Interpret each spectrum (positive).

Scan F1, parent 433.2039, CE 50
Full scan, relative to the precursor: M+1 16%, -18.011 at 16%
70.065 ... 886 C4H8N+
84.044 ... 999 C4H6NO+
116.072 ... 569 C5H10NO2+
143.077 ... 420
181.150 ... 407
285.767 ... 421
308.708 ... 436
334.234 ... 429
ID: Tentatively glutamylglutamylarginine, NC(N)=NCCCC(NC(=O)C(CCC(=O)O)NC(=O)C(N)CCC(=O)O)C(=O)O or a related isomer (C16H28N6O8, [M+H]+). Class: Polypeptides. This scan alone may not settle the call. Retention time: 843 s.
Candidates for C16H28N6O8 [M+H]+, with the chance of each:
glutamylglutamylarginine, NC(N)=NCCCC(NC(=O)C(CCC(=O)O)NC(=O)C(N)CCC(=O)O)C(=O)O 0.12
other 0.88

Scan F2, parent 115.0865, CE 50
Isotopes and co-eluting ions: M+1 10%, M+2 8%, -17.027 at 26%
46.494 ... 24
51.334 ... 23
56.355 ... 24
70.065 ... 999 C4H8N+
83.072 ... 25
115.087 ... 95 precursor
ID: The ion is C5H11N2O+. Class: Carboxylic acids and derivatives. This scan alone may not settle the call. Retention time: 853 s.
Candidates, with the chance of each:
Ornithine, NCCCC(N)C(=O)O as [M+H-H2O]+ 0.30
prolinamide, NC(=O)C1CCCN1 as [M+H]+ 0.07
3-aminopiperidin-2-one, NC1CCCNC1=O as [M+H]+ 0.04
other 0.59

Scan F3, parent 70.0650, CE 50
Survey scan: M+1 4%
41.039 ... 9 C3H5+
43.054 ... 13 C3H7+
68.049 ... 9
70.065 ... 999 precursor
ID: The ion is C4H8N+. Retention time: 847 s.

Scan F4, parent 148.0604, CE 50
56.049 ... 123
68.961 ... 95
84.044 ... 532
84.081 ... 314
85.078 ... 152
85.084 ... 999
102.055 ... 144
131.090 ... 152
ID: The ion is C5H10NO4+. Possibly formed in the source. Much of the strong signal is not assigned to this ion. The spectrum may be mixed. Retention time: 850 s.

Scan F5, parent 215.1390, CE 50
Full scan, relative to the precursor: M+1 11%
70.065 ... 999 C4H8N+
72.081 ... 25
215.140 ... 23 precursor
ID: [M+H]+ of C10H18N2O3; probably H-Pro-Val-OH, CC(C)C(NC(=O)C1CCCN1)C(=O)O or a near isomer. Class: Carboxylic acids and derivatives. Retention time: 852 s.
Candidates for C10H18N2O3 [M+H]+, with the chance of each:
H-Pro-Val-OH, CC(C)C(NC(=O)C1CCCN1)C(=O)O 0.78
other 0.22

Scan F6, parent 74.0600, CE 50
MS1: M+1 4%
52.450 ... 45
56.049 ... 957 C3H6N+
57.033 ... 457 C3H5O+
65.335 ... 40
74.060 ... 999 precursor
ID: The ion is C3H8NO+. Possibly formed in the source. Retention time: 851 s.

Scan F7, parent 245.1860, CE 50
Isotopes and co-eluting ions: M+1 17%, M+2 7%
70.065 ... 640 C4H8N+
72.081 ... 266 C4H10N+
84.081 ... 999 C5H10N+
86.097 ... 85 C5H12N+
87.100 ... 86
129.102 ... 76 C6H13N2O+
130.087 ... 177 C6H12NO2+
147.113 ... 111 C6H15N2O2+
175.118 ... 72
229.130 ... 66
ID: Tentatively 6-amino-2-(hexanoylamino)hexanoic acid, CCCCCC(=O)NC(CCCCN)C(=O)O or a related isomer (C12H24N2O3, [M+H]+). Class: Carboxylic acids and derivatives. Retention time: 847 s.
Candidates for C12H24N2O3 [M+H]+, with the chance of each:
6-amino-2-(hexanoylamino)hexanoic acid, CCCCCC(=O)NC(CCCCN)C(=O)O 0.07
2-amino-6-(hexanoylamino)hexanoic acid, CCCCCC(=O)NCCCCC(N)C(=O)O 0.03
other 0.90

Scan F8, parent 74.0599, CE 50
46.065 ... 61 C2H8N+
46.897 ... 66
55.204 ... 52
56.049 ... 943 C3H6N+
57.033 ... 504 C3H5O+
57.555 ... 51
58.925 ... 48
62.510 ... 46
63.157 ... 52
74.060 ... 999 precursor
ID: The ion is C3H8NO+. Possibly formed in the source. Retention time: 846 s.

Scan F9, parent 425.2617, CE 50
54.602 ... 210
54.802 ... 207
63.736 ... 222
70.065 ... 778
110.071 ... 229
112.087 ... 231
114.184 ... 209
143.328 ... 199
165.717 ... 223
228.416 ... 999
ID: Tentative composition C18H33N8O4+. Much of the strong signal is not assigned to this ion. Retention time: 843 s.

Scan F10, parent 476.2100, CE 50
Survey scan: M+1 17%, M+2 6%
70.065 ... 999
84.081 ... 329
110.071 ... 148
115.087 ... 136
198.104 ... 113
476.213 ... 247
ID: Candidate ion formulas, none certain: C28H31ClN3O2+ (86% of fragment height). By mass alone: 110.071 C5H8N3+, 84.081 C5H10N+, 70.065 C4H8N+. Possible markers: 84.081 (lysine or pipecolate immonium), 70.065 (proline immonium). Retention time: 850 s.

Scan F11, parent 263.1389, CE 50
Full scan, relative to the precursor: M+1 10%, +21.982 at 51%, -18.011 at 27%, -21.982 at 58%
70.065 ... 999 C4H8N+
86.097 ... 35
117.860 ... 32
189.078 ... 33
ID: Tentative composition C14H19N2O3+. Retention time: 848 s.
Candidates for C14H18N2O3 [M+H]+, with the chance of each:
Prolylyphenylalanine, O=C(O)C(Cc1ccccc1)NC(=O)C1CCCN1 0.29
other 0.71

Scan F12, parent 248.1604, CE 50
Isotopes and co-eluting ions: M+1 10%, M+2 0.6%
56.049 ... 117 C3H6N+
74.060 ... 425 C3H8NO+
84.045 ... 38
84.081 ... 999 C5H10N+
101.108 ... 32
129.102 ... 247 C6H13N2O+
130.086 ... 289 C6H12NO2+
147.113 ... 222 C6H15N2O2+
248.160 ... 42 precursor
ID: [M+H]+ of C10H21N3O4; probably Thr-Lys, CC(O)C(N)C(=O)NC(CCCCN)C(=O)O or a near isomer. Class: Carboxylic acids and derivatives. Retention time: 847 s.
Candidates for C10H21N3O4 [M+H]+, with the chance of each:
Thr-Lys, CC(O)C(N)C(=O)NC(CCCCN)C(=O)O 0.73
other 0.27

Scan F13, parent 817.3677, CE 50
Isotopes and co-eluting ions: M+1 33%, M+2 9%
86.060 ... 999 C4H8NO+
129.102 ... 197 C6H13N2O+
130.087 ... 275 C6H12NO2+
141.066 ... 145 C6H9N2O2+
143.082 ... 318 C6H11N2O2+
159.076 ... 183 C6H11N2O3+
171.077 ... 268 C7H11N2O3+
275.171 ... 179 C11H23N4O4+
346.209 ... 396
631.307 ... 232
ID: Tentative composition C32H53N10O15+. Retention time: 850 s.

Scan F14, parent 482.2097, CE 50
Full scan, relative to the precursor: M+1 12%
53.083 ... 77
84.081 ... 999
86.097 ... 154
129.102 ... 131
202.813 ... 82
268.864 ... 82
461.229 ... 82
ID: By mass alone: 129.102 C6H13N2O+, 86.097 C5H12N+, 84.081 C5H10N+. Possible markers: 86.097 (leucine or isoleucine immonium), 84.081 (lysine or pipecolate immonium). Retention time: 845 s.

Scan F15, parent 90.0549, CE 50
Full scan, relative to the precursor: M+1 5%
44.049 ... 999 C2H6N+
51.509 ... 26
72.081 ... 32
90.055 ... 52 precursor
ID: [M+H]+ of C3H7NO2; best candidate, uncertain: Alanine, CC(N)C(=O)O. Class: Carboxylic acids and derivatives. Retention time: 850 s.
Candidates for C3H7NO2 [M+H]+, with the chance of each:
Alanine, CC(N)C(=O)O 0.51
Sarcosine, CNCC(=O)O 0.13
other 0.36

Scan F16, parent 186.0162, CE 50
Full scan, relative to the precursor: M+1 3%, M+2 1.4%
70.029 ... 129 C3H4NO+
84.081 ... 38
88.039 ... 999 C3H6NO2+
129.102 ... 38
ID: [M+H]+ of C3H8NO6P, probably O-phosphoserine, NC(COP(=O)(O)O)C(=O)O. Retention time: 850 s.
Candidates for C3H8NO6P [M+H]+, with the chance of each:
O-phosphoserine, NC(COP(=O)(O)O)C(=O)O 0.89
other 0.11

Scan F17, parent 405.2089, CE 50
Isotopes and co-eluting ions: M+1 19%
70.065 ... 794 C4H8N+
74.060 ... 212 C3H8NO+
84.044 ... 999 C4H6NO+
84.081 ... 904 C5H10N+
102.055 ... 411 C4H8NO2+
116.071 ... 249 C5H10NO2+
129.102 ... 315 C6H13N2O+
130.086 ... 290 C6H12NO2+
175.119 ... 552 C6H15N4O2+
405.212 ... 252 precursor
ID: Tentatively Glu-Thr-Arg, CC(O)C(NC(=O)C(N)CCC(=O)O)C(=O)NC(CCCN=C(N)N)C(=O)O or a related isomer (C15H28N6O7, [M+H]+). Class: Polypeptides. Retention time: 848 s.

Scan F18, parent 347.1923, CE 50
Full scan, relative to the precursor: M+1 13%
70.065 ... 140 C4H8N+
81.032 ... 86
84.044 ... 190 C4H6NO+
84.081 ... 999 C5H10N+
102.055 ... 160 C4H8NO2+
129.102 ... 713 C6H13N2O+
ID: C14H27N4O6+; most likely C14H26N4O6 as [M+H]+. No structure assigned. Retention time: 848 s.
Candidates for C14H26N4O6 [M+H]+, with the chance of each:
Lys-Glu-Ala, CC(NC(=O)C(CCC(=O)O)NC(=O)C(N)CCCCN)C(=O)O 0.27
Glu-Lys-Ala, CC(NC(=O)C(CCCCN)NC(=O)C(N)CCC(=O)O)C(=O)O 0.06
other 0.67

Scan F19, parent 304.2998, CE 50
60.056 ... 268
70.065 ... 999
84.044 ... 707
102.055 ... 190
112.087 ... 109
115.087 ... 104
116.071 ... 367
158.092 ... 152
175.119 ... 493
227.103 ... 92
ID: Tentatively Benzododecinium, CCCCCCCCCCCC[N+](C)(C)Cc1ccccc1 or a related isomer (C21H38N, [M]+). Much of the strong signal is not assigned to this ion. The spectrum may be mixed. Retention time: 850 s.

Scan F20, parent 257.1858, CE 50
67.054 ... 111 C5H7+
70.065 ... 186 C4H8N+
84.081 ... 999 C5H10N+
98.060 ... 260 C5H8NO+
98.096 ... 883 C6H12N+
110.072 ... 244
129.103 ... 157 C6H13N2O+
139.087 ... 335 C7H11N2O+
195.149 ... 117 C11H19N2O+
223.145 ... 387 C12H19N2O2+
ID: Tentative composition C13H25N2O3+. The spectrum may be mixed. Retention time: 843 s.

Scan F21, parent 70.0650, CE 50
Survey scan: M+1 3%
41.039 ... 8 C3H5+
43.054 ... 10 C3H7+
68.050 ... 10
70.065 ... 999 precursor
ID: The ion is C4H8N+. Retention time: 843 s.

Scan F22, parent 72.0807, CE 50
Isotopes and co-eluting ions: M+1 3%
53.038 ... 21
55.054 ... 999 C4H7+
57.057 ... 129
72.081 ... 950 precursor
ID: The ion is C4H10N+. Retention time: 847 s.

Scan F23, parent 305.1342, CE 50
60.056 ... 293
70.065 ... 999 C4H8N+
71.068 ... 497
84.044 ... 631 C4H6NO+
84.081 ... 754 C5H10N+
85.048 ... 327
116.070 ... 301 C5H10NO2+
117.074 ... 201
175.119 ... 355
176.123 ... 335
ID: Tentative composition C12H21N2O7+. The spectrum may be mixed. Retention time: 852 s.

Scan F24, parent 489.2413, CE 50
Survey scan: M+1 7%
70.061 ... 167
70.065 ... 999 C4H8N+
84.081 ... 278 C5H10N+
101.071 ... 251 C4H9N2O+
112.087 ... 274 C5H10N3+
115.087 ... 359 C5H11N2O+
302.143 ... 173
360.202 ... 207
472.436 ... 164
489.242 ... 451 precursor
ID: C18H33N8O8+; most likely C18H32N8O8 as [M+H]+. No structure assigned. This scan alone may not settle the call. Retention time: 846 s.

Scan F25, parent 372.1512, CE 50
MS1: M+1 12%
70.065 ... 172 C4H8N+
110.071 ... 999 C5H8N3+
156.077 ... 400 C6H10N3O2+
344.383 ... 126
ID: Tentatively NC(CO)C(=O)NC(CCC(=O)O)C(=O)NC(Cc1cnc[nH]1)C(=O)O or a related isomer (C14H21N5O7, [M+H]+). Retention time: 847 s.
Candidates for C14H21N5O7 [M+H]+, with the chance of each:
NC(CO)C(=O)NC(CCC(=O)O)C(=O)NC(Cc1cnc[nH]1)C(=O)O 0.25
other 0.75

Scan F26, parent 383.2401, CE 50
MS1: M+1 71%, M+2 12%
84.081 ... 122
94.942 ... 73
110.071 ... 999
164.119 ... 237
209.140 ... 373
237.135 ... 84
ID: By mass alone: 110.071 C5H8N3+, 84.081 C5H10N+. Possible markers: 110.071 (histidine immonium). Retention time: 852 s.

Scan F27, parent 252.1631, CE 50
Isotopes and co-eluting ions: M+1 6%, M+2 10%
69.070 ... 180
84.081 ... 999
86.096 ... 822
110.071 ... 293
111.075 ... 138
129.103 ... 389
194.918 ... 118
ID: By mass alone: 86.096 C5H12N+. Possible markers: 86.096 (leucine or isoleucine immonium). Retention time: 849 s.

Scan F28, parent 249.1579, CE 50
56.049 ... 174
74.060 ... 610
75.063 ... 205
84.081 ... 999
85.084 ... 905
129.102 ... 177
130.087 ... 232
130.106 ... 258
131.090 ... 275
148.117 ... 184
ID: By mass alone: 130.087 C6H12NO2+, 129.102 C6H13N2O+, 84.081 C5H10N+, 74.060 C3H8NO+, 56.049 C3H6N+. Possible markers: 84.081 (lysine or pipecolate immonium). The spectrum may be mixed. Retention time: 846 s.

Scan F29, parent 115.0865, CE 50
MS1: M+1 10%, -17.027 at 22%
45.750 ... 25
50.277 ... 21
70.065 ... 999 C4H8N+
97.076 ... 29
115.086 ... 109 precursor
ID: The ion is C5H11N2O+. Class: Carboxylic acids and derivatives. Retention time: 848 s.
Candidates, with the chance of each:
3-aminopiperidin-2-one, NC1CCCNC1=O as [M+H]+ 0.27
Ornithine, NCCCC(N)C(=O)O as [M+H-H2O]+ 0.27
prolinamide, NC(=O)C1CCCN1 as [M+H]+ 0.07
other 0.39

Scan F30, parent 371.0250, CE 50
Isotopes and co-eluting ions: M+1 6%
62.977 ... 198
70.029 ... 210 C3H4NO+
70.065 ... 262 C4H8N+
88.039 ... 999 C3H6NO2+
ID: [2M+H]+ of C3H8NO6P, probably O-phosphoserine, NC(COP(=O)(O)O)C(=O)O. This ion alone may not settle the call. Retention time: 847 s.

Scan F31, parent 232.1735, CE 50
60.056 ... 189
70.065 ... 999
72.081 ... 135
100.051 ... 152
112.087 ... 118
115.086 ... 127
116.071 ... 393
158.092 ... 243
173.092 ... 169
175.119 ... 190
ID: C11H23N2O3+; most likely C11H22N2O3 as [M+H]+. No structure assigned. Class: Carboxylic acids and derivatives. What was isolated is the M+1 isotope of that ion. The spectrum may be mixed. Retention time: 846 s.

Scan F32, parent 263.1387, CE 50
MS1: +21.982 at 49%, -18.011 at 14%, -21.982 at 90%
56.119 ... 46
70.065 ... 999 C4H8N+
84.081 ... 76 C5H10N+
87.076 ... 38
93.522 ... 38
112.525 ... 34
228.398 ... 57
228.429 ... 175
ID: C14H19N2O3+; most likely C14H18N2O3 as [M+H]+. No structure assigned. Retention time: 843 s.

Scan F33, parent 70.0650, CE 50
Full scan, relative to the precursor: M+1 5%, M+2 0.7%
41.039 ... 7 C3H5+
42.034 ... 5 C2H4N+
43.054 ... 13 C3H7+
68.049 ... 12
70.065 ... 999 precursor
ID: C4H8N+; most likely C4H7N as [M+H]+. No structure assigned. Retention time: 852 s.
Candidates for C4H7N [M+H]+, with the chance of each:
1-Pyrroline, C1=NCCC1 0.21
other 0.79

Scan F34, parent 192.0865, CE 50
56.050 ... 469 C3H6N+
57.033 ... 478 C3H5O+
79.069 ... 289
88.039 ... 287 C3H6NO2+
146.082 ... 999 C6H12NO3+
ID: C7H14NO5+; most likely C7H13NO5 as [M+H]+. No structure assigned. Class: Carboxylic acids and derivatives. Retention time: 848 s.

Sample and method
MS platform: Thermo Orbitrap Exploris 240
Run type: pooled QC
Sample: material: Bacterial cells
Dataset: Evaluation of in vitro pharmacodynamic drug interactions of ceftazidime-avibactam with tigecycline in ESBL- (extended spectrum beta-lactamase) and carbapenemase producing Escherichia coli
